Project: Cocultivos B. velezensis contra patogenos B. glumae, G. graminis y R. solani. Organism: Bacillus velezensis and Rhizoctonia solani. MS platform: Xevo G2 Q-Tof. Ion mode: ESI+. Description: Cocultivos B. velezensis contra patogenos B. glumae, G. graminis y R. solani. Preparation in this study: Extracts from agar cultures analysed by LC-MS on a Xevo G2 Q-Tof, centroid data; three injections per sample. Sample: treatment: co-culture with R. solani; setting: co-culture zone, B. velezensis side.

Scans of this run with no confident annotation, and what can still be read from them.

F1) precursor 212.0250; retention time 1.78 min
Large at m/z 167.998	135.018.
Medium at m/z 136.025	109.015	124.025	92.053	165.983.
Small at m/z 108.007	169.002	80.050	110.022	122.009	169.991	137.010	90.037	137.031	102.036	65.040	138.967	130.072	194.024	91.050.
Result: Neutral losses: C2H6O to 165.983.

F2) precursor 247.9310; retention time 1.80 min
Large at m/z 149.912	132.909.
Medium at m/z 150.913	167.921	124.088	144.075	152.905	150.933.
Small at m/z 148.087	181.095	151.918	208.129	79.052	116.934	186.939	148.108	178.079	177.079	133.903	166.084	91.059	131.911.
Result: Likely inorganic or metal-containing ion. Estimated probability 0.65.

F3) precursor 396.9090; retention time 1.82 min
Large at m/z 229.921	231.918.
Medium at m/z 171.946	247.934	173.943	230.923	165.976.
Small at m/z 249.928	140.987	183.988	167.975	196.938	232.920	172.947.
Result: Likely inorganic or metal-containing ion. Estimated probability 0.80.

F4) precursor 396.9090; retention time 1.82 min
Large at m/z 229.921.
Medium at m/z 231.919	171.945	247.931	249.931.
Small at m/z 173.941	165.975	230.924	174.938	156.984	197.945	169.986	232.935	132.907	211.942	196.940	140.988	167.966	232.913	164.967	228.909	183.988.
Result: Likely inorganic or metal-containing ion. Estimated probability 0.80.

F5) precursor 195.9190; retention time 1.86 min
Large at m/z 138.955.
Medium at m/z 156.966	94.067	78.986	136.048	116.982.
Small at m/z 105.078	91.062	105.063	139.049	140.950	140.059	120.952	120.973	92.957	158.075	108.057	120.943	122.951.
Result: Likely inorganic or metal-containing ion. A better scan would help confirm this. Estimated probability 0.78.

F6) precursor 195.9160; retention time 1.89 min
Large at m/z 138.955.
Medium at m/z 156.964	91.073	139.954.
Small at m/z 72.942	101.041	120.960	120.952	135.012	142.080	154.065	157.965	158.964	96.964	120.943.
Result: Likely inorganic or metal-containing ion. Estimated probability 0.80.

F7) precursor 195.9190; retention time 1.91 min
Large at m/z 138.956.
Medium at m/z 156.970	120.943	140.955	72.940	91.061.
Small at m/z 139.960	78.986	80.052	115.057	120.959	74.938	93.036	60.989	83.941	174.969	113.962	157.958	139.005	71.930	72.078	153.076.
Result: Likely inorganic or metal-containing ion. Estimated probability 0.80.

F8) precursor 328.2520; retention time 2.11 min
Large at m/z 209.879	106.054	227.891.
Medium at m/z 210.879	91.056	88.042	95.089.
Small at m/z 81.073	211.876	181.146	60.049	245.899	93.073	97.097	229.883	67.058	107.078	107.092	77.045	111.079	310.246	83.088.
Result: Ion formula probably C18H34NO4+. Some main peaks are unassigned, so the spectrum may be mixed.
